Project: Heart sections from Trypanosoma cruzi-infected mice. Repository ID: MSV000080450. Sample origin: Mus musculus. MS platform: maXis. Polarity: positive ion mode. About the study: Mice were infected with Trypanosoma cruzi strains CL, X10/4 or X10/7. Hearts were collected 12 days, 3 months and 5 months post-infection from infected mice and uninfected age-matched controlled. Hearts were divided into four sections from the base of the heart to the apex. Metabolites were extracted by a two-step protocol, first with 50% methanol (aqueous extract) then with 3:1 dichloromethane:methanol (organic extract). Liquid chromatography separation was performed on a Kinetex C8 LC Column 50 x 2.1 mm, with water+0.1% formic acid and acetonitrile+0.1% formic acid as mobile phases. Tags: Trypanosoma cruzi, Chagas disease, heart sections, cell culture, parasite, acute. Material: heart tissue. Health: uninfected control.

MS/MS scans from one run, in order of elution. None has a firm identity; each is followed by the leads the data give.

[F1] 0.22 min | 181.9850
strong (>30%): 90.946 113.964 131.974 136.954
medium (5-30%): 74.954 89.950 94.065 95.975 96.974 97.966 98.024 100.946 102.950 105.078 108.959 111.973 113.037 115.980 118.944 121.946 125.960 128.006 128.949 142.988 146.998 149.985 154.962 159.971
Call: By mass alone: 98.024 C4H4NO2+.

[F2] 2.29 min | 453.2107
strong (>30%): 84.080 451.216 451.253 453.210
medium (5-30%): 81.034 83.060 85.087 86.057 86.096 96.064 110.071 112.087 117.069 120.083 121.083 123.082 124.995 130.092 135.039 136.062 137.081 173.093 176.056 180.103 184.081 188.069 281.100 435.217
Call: By mass alone: 112.087 C5H10N3+, 110.071 C5H8N3+, 86.096 C5H12N+, 84.080 C5H10N+, 83.060 C4H7N2+. Possible markers: 110.071 (histidine immonium), 86.096 (leucine or isoleucine immonium), 84.080 (lysine or pipecolate immonium).

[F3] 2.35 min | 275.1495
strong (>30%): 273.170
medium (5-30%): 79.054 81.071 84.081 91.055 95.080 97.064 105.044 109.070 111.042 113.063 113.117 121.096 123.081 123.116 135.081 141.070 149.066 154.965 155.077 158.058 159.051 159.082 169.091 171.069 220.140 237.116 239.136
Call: By mass alone: 84.081 C5H10N+, 81.071 C6H9+, 79.054 C6H7+. Possible markers: 84.081 (lysine or pipecolate immonium).

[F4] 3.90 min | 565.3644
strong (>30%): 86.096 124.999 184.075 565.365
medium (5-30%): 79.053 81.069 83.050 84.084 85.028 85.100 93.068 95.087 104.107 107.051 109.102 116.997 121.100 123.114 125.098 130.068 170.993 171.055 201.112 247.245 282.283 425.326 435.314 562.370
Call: By mass alone: 109.102 C8H13+, 104.107 C5H14NO+, 86.096 C5H12N+, 85.028 C4H5O2+, 83.050 C5H7O+. Possible markers: 104.107 (choline).

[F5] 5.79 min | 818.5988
strong (>30%): 184.074
medium (5-30%): 86.096 [C5H12N+] 125.000 185.076
weak (<5%): 818.603
Call: Likely the lipid PC 36:2;O2 (C44H84NO10P, [M+H]+). Estimated probability 0.81.

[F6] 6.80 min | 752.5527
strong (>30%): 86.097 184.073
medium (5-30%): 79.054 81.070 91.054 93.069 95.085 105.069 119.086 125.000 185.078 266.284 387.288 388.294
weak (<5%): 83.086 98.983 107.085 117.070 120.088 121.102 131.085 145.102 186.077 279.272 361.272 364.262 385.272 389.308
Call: By mass alone: 119.086 C9H11+, 105.069 C8H9+, 95.085 C7H11+, 91.054 C7H7+, 86.097 C5H12N+, 81.070 C6H9+, 79.054 C6H7+. Formula candidates: C41H80NNaO7P+ (100% of fragment height).
